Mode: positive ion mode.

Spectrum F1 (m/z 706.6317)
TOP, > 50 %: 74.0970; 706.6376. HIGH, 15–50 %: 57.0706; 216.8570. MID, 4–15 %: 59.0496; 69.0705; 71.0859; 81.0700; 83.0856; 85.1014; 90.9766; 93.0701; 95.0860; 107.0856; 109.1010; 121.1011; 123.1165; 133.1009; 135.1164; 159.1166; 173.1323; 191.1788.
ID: Likely the lipid Cer 42:0;O4 (C42H85NO5, [M+Na]+). This ion alone may not settle the call. RT = 812 s.
Peak assignments: 706.6376 = precursor; 191.1788 = C14H23+; 173.1323 = C13H17+; 159.1166 = C12H15+; 135.1164 = C10H15+; 123.1165 = C9H15+; 109.1010 = C8H13+; 107.0856 = C8H11+; 95.0860 = C7H11+; 93.0701 = C7H9+; 85.1014 = C6H13+; 83.0856 = C6H11+; 81.0700 = C6H9+; 74.0970 = C4H12N+; 71.0859 = C5H11+; 69.0705 = C5H9+; 59.0496 = C3H7O+; 57.0706 = C4H9+

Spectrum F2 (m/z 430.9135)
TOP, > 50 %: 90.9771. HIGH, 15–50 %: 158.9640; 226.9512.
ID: Reads as salt cluster ion (C6H6O12Na7+). RT = 812 s

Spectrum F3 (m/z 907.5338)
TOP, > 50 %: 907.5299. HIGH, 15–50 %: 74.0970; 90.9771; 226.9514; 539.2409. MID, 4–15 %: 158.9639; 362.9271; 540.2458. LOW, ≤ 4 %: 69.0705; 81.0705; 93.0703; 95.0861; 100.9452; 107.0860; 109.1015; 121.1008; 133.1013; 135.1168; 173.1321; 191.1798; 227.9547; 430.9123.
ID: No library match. No formula scored well. Small ions: 135.1168 C10H15+, 109.1015 C8H13+, 107.0860 C8H11+, 95.0861 C7H11+, 93.0703 C7H9+, 81.0705 C6H9+, 74.0970 C4H12N+. RT = 813 s

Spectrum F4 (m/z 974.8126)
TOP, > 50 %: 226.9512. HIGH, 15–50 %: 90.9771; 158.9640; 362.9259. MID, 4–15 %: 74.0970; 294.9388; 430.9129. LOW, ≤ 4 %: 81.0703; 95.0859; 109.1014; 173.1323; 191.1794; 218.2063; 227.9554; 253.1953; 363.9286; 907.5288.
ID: Reads as salt cluster ion (C14H10O24F6Na13+). RT = 813 s

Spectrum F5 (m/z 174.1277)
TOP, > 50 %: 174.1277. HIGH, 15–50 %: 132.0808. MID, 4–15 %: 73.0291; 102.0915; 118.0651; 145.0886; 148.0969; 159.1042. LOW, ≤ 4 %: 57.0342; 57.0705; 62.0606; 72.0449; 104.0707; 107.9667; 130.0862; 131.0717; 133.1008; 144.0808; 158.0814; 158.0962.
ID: C12H16N+; most likely C12H15N as [M+H]+. No structure assigned. A better scan would help confirm this. RT = 813 s.
Candidates for C12H15N [M+H]+, with the chance of each: 39% 2,2,4-Trimethyl-1,2-dihydroquinoline, CC1=CC(C)(C)Nc2ccccc21; 6% CC1Cc2cccc3c2N1C(C)C3; 55% something else
Peak assignments: 174.1277 = precursor; 159.1042 = C11H13N+•; 158.0962 = C11H12N+ (CH4 lost); 145.0886 = C10H11N+•; 144.0808 = C10H10N+ (C2H6 lost); 132.0808 = C9H10N+ (C3H6 lost); 118.0651 = C8H8N+ (C4H8 lost); 57.0705 = C4H9+

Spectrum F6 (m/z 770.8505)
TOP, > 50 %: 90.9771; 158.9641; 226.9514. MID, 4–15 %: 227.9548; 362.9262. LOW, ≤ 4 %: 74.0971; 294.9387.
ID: Reads as salt cluster ion (C11H11O22Na12+). A better scan would help confirm this. RT = 814 s

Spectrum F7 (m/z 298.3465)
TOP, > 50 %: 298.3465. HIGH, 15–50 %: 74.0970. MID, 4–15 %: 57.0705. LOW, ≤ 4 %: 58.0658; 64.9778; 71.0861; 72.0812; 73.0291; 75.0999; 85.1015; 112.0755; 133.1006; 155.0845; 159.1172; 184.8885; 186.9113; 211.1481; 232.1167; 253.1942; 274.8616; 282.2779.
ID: Composition C20H44N+; not identified further. Likely class: Organonitrogen compounds. A better scan would help confirm this. RT = 814 s.
Peak assignments: 298.3465 = precursor; 85.1015 = C6H13+; 74.0970 = C4H12N+; 72.0812 = C4H10N+; 71.0861 = C5H11+; 58.0658 = C3H8N+; 57.0705 = C4H9+

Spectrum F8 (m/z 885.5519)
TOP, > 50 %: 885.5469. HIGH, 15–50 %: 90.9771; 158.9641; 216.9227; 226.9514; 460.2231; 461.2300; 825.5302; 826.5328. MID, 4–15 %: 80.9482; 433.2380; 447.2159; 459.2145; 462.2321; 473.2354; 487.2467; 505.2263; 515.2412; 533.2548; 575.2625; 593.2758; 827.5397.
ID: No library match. No formula scored well. RT = 814 s

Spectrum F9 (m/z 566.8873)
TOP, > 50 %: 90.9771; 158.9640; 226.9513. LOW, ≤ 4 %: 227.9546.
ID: Reads as inorganic or metal-containing ion. RT = 815 s

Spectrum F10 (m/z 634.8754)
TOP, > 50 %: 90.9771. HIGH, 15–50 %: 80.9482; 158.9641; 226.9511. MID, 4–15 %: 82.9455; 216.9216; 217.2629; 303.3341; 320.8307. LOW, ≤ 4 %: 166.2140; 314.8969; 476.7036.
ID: Reads as inorganic or metal-containing ion. RT = 817 s

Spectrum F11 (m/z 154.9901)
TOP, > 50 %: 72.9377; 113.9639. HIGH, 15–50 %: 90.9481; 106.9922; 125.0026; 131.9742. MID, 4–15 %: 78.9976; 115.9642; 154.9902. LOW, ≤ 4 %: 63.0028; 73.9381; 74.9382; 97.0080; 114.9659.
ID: Reads as iron adduct ion (FeC4H7N2O+). RT = 818 s

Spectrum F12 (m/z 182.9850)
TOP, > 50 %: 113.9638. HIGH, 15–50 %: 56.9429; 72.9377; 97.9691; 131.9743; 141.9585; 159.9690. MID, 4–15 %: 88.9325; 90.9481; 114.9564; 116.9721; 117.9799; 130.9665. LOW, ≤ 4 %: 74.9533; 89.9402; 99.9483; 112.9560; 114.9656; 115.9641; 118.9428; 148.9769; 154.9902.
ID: Reads as inorganic or metal-containing ion. RT = 818 s

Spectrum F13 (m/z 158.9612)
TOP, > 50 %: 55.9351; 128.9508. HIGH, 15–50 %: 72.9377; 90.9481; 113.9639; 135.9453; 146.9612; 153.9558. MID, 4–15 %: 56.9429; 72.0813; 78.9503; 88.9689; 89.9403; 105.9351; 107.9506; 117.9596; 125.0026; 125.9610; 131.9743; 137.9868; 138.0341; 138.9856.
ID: Reads as inorganic or metal-containing ion. RT = 822 s

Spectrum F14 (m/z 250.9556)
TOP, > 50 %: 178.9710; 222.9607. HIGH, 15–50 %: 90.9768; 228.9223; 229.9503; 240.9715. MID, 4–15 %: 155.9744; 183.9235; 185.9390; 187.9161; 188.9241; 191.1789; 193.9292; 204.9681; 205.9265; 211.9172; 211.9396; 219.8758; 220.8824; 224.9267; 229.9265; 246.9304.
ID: Reads as inorganic or metal-containing ion. RT = 823 s

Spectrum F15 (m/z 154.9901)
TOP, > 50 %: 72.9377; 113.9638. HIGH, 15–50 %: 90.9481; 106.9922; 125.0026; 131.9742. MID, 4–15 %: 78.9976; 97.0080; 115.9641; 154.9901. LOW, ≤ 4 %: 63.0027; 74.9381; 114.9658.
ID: Reads as iron adduct ion (FeC4H7N2O+). RT = 823 s

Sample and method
Source given for the study: environmental samples
MS platform: Q Exactive HF
Preparation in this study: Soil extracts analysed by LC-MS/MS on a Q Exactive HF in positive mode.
Setting: forest
Material: forest soil
Method: positive mode LC-MS/MS, Q Exactive HF
Title: Tuebingen Forest Soil Meta-Metabolome
Accession: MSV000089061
